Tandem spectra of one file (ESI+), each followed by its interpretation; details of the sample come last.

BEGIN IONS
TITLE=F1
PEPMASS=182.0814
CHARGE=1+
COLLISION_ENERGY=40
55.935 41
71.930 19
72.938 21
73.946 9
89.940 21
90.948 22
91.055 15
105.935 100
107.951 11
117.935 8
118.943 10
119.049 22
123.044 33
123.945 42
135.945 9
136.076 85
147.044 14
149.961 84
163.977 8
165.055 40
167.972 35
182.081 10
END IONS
Tentative composition C9H12NO3+. This scan alone may not settle the call. Much of the strong signal is not assigned to this ion. The spectrum may be mixed. Retention time: 2.4 min.

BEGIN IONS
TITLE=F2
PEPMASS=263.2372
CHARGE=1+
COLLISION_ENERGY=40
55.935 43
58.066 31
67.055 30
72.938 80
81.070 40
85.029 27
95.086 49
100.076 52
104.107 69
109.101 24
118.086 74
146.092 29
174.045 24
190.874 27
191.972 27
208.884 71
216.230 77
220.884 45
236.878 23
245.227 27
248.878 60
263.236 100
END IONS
Tentative composition C18H31O+. This spectrum alone may not be enough to confirm it. The spectrum may be mixed. Retention time: 2.4 min.

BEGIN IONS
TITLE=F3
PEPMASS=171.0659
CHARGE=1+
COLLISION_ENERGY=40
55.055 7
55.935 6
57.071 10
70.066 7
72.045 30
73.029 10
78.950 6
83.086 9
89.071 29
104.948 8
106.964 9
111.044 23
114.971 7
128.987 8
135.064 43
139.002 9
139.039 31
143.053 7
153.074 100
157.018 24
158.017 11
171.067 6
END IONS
Precursor loses CH4O to 139.039. Small ions: 139.039 C7H7O3+, 111.044 C6H7O2+, 89.071 C3H9N2O+, 83.086 C6H11+, 73.029 C3H5O2+, 57.071 C4H9+. The spectrum may be mixed. Retention time: 2.4 min.

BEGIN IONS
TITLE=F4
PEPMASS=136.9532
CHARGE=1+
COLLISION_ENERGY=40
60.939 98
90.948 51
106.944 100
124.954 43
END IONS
Reads as inorganic or metal-containing ion. The spectrum may be mixed. Retention time: 2.4 min.

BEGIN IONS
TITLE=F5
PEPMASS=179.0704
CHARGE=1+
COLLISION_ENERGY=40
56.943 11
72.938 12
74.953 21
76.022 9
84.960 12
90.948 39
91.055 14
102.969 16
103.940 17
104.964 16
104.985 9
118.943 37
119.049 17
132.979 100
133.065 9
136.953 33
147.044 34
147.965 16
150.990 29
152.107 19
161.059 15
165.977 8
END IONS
Precursor loses CH4O to 147.044. Small ions: 91.055 C7H7+. The spectrum may be mixed. Retention time: 2.4 min.

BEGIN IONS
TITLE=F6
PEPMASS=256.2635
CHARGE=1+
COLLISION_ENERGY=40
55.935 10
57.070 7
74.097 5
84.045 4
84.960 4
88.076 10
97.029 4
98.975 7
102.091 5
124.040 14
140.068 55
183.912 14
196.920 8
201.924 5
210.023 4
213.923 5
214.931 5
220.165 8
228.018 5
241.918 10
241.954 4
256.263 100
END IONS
Likely formula C16H33NO ([M+H]+, ion C16H34NO+). Retention time: 2.4 min.

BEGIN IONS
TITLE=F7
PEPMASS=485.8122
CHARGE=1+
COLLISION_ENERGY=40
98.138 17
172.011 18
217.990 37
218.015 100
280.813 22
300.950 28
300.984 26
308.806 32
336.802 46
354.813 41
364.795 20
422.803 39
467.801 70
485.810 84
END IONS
Reads as inorganic or metal-containing ion. This scan alone may not settle the call. Retention time: 2.4 min.

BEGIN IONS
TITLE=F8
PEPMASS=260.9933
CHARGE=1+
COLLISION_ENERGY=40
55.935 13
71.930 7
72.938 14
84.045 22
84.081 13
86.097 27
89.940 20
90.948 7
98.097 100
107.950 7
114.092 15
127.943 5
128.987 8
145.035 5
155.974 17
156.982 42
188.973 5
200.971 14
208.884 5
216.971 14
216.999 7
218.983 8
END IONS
Reads as inorganic or metal-containing ion. The spectrum may be mixed. Retention time: 2.4 min.

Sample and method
Species: Triticum aestivum
MS platform: Thermo Q Exactive HF-X Orbitrap
Strain: Zhoumai 22
Method: positive polarity, C18
Material: grain
Extract: 80% methanol
Sample: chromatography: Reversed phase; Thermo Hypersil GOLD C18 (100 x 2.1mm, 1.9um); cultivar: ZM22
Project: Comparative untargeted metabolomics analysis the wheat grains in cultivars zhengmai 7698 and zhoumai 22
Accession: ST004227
